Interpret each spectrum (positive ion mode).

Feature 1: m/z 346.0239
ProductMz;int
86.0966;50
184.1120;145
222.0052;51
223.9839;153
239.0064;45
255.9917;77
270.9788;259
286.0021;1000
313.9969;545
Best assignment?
Formula candidates: C12H14NO7P2+ (87% of fragment height). Losses from the precursor: CH4O to 313.9969, C2H4O2 to 286.0021. Small ions: 86.0966 C5H12N+. Observed at 223 s.

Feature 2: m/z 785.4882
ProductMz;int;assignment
86.0602;354;C4H8NO+
87.0792;49;
112.0870;173;C5H10N3+
113.0710;144;C5H9N2O+
114.0550;63;C5H8NO2+
115.0866;87;C5H11N2O+
116.0707;25;C5H10NO2+
131.0815;141;C5H11N2O2+
157.1085;36;C6H13N4O+
158.0925;92;C6H12N3O2+
175.1191;99;C6H15N4O2+
271.1397;23;
313.2478;24;
341.2439;43;
469.3498;42;
497.3446;130;
515.3550;86;
785.4883;1000;C35H65N10O10+ precursor
What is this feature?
Tentative composition C35H65N10O10+. Observed at 229 s.

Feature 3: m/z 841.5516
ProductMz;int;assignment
86.0602;188;C4H8NO+
87.0792;37;
98.0601;172;C5H8NO+
112.0870;124;C5H10N3+
113.0710;71;C5H9N2O+
114.0551;26;C5H8NO2+
115.0867;80;C5H11N2O+
131.0814;57;C5H11N2O2+
143.0817;35;C6H11N2O2+
157.1089;27;C6H13N4O+
158.0924;73;C6H12N3O2+
175.1190;71;C6H15N4O2+
273.1565;35;
541.4089;31;
553.4127;32;
569.4037;54;
587.4130;51;
841.5511;1000;C39H73N10O10+ precursor
What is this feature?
C39H73N10O10+; most likely C39H72N10O10 as [M+H]+. No structure assigned. Observed at 221 s.
Ranked candidates for C39H72N10O10 [M+H]+: CCCCCCCCCCCCCCCC(=O)NC(CCCN(O)C=O)C(=O)NC(CCCNC(=N)N)C(=O)N(O)CCCC1NC(=O)C(CCCN(O)C=O)NC1=O (in silico) 8% | CC(C)CCCCCCCCCCCCC(=O)NC(CCCN(O)C=O)C(=O)NC(CCCNC(=N)N)C(=O)N(O)CCCC1NC(=O)C(CCCN(O)C=O)NC1=O (in silico) 3% | something else 89%

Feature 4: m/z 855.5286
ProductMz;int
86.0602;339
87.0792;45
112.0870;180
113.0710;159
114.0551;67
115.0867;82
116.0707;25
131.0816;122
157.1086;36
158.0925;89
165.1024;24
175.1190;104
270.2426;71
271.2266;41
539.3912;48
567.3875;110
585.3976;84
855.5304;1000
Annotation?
Small ions: 131.0816 C5H11N2O2+, 116.0707 C5H10NO2+, 115.0867 C5H11N2O+, 114.0551 C5H8NO2+, 113.0710 C5H9N2O+, 86.0602 C4H8NO+. Observed at 226 s.

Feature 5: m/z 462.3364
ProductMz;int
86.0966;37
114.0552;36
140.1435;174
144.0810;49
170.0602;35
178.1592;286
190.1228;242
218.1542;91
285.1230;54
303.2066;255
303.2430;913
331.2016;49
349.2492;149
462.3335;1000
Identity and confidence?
Small ions: 144.0810 C10H10N+, 140.1435 C9H18N+. Observed at 235 s.

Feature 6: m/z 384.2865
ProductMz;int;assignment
84.0809;60;C5H10N+
126.0916;40;C7H12NO+
126.1277;1000;C8H16N+
140.1434;300;C9H18N+
225.1963;458;C13H25N2O+
239.2118;364;C14H27N2O+
253.1909;157;C14H25N2O2+
267.2065;122;C15H27N2O2+
285.2169;35;
384.2854;44;C20H38N3O4+ precursor
Annotation?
C20H38N3O4+; most likely C20H37N3O4 as [M+H]+. No structure assigned. Observed at 221 s.

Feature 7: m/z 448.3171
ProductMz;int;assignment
86.0602;34;
86.0965;38;
126.1279;69;C8H16N+
140.1437;47;C9H18N+
174.1280;33;
178.1590;44;C12H20N+
190.1227;128;C12H16NO+
218.1542;83;C14H20NO+
289.1917;115;C17H25N2O2+
289.2268;1000;C18H29N2O+
327.0970;55;
335.2330;126;C19H31N2O3+
448.3172;1000;C25H42N3O4+ precursor
Annotation?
Tentative composition C25H42N3O4+. A better scan would help confirm this. Observed at 222 s.

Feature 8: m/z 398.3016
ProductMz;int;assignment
86.0967;63;C5H12N+
88.0758;36;
126.1278;899;C8H16N+
140.1434;779;C9H18N+
178.1590;139;C12H20N+
179.1626;128;
239.2119;1000;C14H27N2O+
253.2271;34;
267.2064;275;C15H27N2O2+
299.2322;51;C16H31N2O3+ (loss of C5H9NO)
398.3022;41;C21H40N3O4+ precursor
Identity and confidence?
Tentative composition C21H40N3O4+. Observed at 218 s.

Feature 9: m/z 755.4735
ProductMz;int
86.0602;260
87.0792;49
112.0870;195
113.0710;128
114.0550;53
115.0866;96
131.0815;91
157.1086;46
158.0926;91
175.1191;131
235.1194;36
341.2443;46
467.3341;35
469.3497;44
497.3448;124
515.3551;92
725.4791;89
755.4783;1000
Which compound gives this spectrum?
Small ions: 131.0815 C5H11N2O2+, 115.0866 C5H11N2O+, 114.0550 C5H8NO2+, 113.0710 C5H9N2O+, 86.0602 C4H8NO+. Observed at 230 s.

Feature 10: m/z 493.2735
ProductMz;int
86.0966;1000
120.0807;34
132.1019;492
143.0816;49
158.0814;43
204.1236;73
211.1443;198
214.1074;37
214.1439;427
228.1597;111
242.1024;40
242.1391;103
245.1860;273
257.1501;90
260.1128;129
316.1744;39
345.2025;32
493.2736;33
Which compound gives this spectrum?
Formula candidates: C22H41N2O10+ (100% of fragment height). Small ions: 86.0966 C5H12N+. Possible markers: 86.0966 (leucine or isoleucine immonium). Observed at 218 s.

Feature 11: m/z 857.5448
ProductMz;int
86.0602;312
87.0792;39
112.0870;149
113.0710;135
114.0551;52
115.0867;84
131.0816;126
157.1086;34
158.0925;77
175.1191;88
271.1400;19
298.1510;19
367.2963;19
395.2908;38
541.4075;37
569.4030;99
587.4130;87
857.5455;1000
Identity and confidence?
Small ions: 131.0816 C5H11N2O2+, 115.0867 C5H11N2O+, 114.0551 C5H8NO2+, 113.0710 C5H9N2O+, 86.0602 C4H8NO+. Observed at 223 s.

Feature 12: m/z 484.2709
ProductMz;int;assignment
84.0445;171;C4H6NO+
88.0394;334;C3H6NO2+
95.0857;148;C7H11+
107.0856;130;C8H11+
112.0394;286;C5H6NO2+
119.0856;129;C9H11+
126.1277;117;C8H16N+
130.0500;1000;C5H8NO3+
133.1012;124;C10H13+
145.1015;121;C11H13+
159.1171;116;C12H15+
162.0222;115;C5H8NO3S+
178.0168;196;C5H8NO4S+
211.1480;114;C16H19+
227.1799;227;C17H23+
255.2108;234;C19H27+
267.2105;453;C20H27+
285.2209;267;C20H29O+
What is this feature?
C25H42NO6S+; most likely C25H41NO6S as [M+H]+. No structure assigned. A better scan would help confirm this. Observed at 217 s.

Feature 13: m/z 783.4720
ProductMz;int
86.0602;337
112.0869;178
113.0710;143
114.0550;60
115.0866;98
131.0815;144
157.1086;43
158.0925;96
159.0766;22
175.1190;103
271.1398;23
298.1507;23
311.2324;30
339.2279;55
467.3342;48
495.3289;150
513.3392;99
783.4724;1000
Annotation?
Small ions: 159.0766 C6H11N2O3+, 131.0815 C5H11N2O2+, 115.0866 C5H11N2O+, 114.0550 C5H8NO2+, 113.0710 C5H9N2O+, 86.0602 C4H8NO+. Observed at 218 s.

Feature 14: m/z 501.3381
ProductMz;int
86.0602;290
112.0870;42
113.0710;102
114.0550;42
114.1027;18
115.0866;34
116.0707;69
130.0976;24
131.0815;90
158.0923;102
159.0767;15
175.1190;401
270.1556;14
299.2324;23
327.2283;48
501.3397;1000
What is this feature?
Small ions: 158.0923 C6H12N3O2+, 131.0815 C5H11N2O2+, 116.0707 C5H10NO2+, 115.0866 C5H11N2O+, 114.0550 C5H8NO2+, 113.0710 C5H9N2O+, 86.0602 C4H8NO+. Observed at 226 s.

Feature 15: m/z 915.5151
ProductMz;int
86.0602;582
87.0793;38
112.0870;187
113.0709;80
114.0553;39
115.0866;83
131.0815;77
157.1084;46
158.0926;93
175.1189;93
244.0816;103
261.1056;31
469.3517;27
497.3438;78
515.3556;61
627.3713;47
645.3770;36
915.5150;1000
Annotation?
Small ions: 131.0815 C5H11N2O2+, 115.0866 C5H11N2O+, 114.0553 C5H8NO2+, 113.0709 C5H9N2O+, 86.0602 C4H8NO+. Observed at 226 s.

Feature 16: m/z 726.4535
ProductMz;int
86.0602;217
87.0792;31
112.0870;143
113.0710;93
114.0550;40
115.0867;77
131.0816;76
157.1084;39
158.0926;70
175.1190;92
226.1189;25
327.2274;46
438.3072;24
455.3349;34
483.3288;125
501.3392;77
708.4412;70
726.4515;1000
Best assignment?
Losses from the precursor: H2O to 708.4412. Small ions: 131.0816 C5H11N2O2+, 115.0867 C5H11N2O+, 114.0550 C5H8NO2+, 113.0710 C5H9N2O+, 86.0602 C4H8NO+. Observed at 222 s.

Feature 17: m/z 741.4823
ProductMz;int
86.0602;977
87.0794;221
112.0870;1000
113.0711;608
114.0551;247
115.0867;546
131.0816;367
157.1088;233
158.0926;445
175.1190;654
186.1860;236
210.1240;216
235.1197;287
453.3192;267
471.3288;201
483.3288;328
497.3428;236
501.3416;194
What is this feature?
Small ions: 131.0816 C5H11N2O2+, 115.0867 C5H11N2O+, 114.0551 C5H8NO2+, 113.0711 C5H9N2O+, 86.0602 C4H8NO+. Observed at 218 s.

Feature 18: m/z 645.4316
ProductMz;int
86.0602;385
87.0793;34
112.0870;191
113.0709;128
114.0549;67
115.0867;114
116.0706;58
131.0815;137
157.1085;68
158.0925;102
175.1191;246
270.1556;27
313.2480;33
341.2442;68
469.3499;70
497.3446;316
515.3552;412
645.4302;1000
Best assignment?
Small ions: 131.0815 C5H11N2O2+, 116.0706 C5H10NO2+, 115.0867 C5H11N2O+, 114.0549 C5H8NO2+, 113.0709 C5H9N2O+, 86.0602 C4H8NO+. Observed at 223 s.

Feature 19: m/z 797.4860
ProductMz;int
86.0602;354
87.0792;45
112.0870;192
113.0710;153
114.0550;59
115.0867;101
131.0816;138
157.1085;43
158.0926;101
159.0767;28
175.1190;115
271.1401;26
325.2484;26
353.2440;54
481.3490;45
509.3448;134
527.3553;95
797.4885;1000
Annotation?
Small ions: 131.0816 C5H11N2O2+, 115.0867 C5H11N2O+, 114.0550 C5H8NO2+, 113.0710 C5H9N2O+, 86.0602 C4H8NO+. Observed at 228 s.

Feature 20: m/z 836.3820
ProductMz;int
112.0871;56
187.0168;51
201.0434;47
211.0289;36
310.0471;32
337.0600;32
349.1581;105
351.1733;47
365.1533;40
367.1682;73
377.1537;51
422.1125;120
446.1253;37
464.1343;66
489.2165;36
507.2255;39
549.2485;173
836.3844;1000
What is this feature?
Unknown. Observed at 216 s.

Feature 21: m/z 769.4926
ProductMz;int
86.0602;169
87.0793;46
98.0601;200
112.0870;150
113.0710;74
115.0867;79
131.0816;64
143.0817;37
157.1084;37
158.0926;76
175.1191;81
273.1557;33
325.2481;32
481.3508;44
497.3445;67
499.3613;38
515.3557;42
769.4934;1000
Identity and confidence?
Small ions: 143.0817 C6H11N2O2+, 131.0816 C5H11N2O2+, 115.0867 C5H11N2O+, 113.0710 C5H9N2O+, 86.0602 C4H8NO+. Observed at 232 s.

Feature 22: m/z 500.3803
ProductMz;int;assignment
86.0967;41;
99.0805;58;C6H11O+
101.0962;42;C6H13O+
115.0754;119;C6H11O2+
117.0911;1000;C6H13O2+
175.1330;459;C9H19O3+
233.1746;171;C12H25O4+
251.1857;35;
291.2161;45;
447.3466;65;
483.3531;94;C24H51O9+ (loss of NH3)
Best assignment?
Likely PPG (8), CC(O)COC(C)COC(C)COC(C)COC(C)COC(C)COC(C)COC(C)CO (C24H50O9, [M+NH4]+). Observed at 234 s.
Ranked candidates for C24H50O9 [M+NH4]+: PPG (8), CC(O)COC(C)COC(C)COC(C)COC(C)COC(C)COC(C)COC(C)CO 77% | OCCCOCCCOCCCOCCCOCCCOCCCOCCCOCCCO 5% | CC(O)COC(C)COC(C)COC(C)COCC(C)OCC(C)OCC(C)OCC(C)O 4% | something else 14%

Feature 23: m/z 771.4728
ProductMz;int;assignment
86.0602;285;C4H8NO+
87.0792;43;
112.0870;148;C5H10N3+
113.0710;117;C5H9N2O+
114.0551;54;C5H8NO2+
115.0867;74;C5H11N2O+
131.0816;121;C5H11N2O2+
157.1084;33;C6H13N4O+
158.0925;78;C6H12N3O2+
175.1191;84;C6H15N4O2+
271.1393;24;
299.2320;22;
327.2276;42;
445.2530;20;
455.3341;44;
483.3293;134;
501.3394;94;
771.4730;1000;C34H63N10O10+ precursor
What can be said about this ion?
Tentative composition C34H63N10O10+. Observed at 217 s.

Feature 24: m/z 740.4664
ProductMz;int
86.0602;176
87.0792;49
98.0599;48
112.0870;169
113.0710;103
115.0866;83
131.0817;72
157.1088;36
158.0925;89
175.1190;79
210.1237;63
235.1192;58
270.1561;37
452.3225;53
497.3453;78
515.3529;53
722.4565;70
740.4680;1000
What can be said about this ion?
Formula candidates: C43H59FN7O3+ (100% of fragment height); C40H60F2N7O4+ (100% of fragment height). Losses from the precursor: H2O to 722.4565. Small ions: 131.0817 C5H11N2O2+, 115.0866 C5H11N2O+, 113.0710 C5H9N2O+, 86.0602 C4H8NO+. Observed at 231 s.

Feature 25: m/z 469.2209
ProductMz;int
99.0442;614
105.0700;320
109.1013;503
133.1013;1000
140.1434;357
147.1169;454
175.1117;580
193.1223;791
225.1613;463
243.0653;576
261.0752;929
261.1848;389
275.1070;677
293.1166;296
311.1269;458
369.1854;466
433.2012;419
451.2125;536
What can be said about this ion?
Losses from the precursor: H2O to 451.2125, 2 H2O to 433.2012. Small ions: 147.1169 C11H15+, 140.1434 C9H18N+, 133.1013 C10H13+, 109.1013 C8H13+, 105.0700 C8H9+. Observed at 231 s.

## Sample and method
Organism or sample type: Amycolatopsis
MS platform: Q-Exactive
Study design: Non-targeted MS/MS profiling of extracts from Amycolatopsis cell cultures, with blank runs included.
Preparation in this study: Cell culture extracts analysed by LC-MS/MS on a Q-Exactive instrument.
Method: Q-Exactive LC-MS/MS
Material: cell culture extract
Study: Amycolatopsis Extracts
Accession: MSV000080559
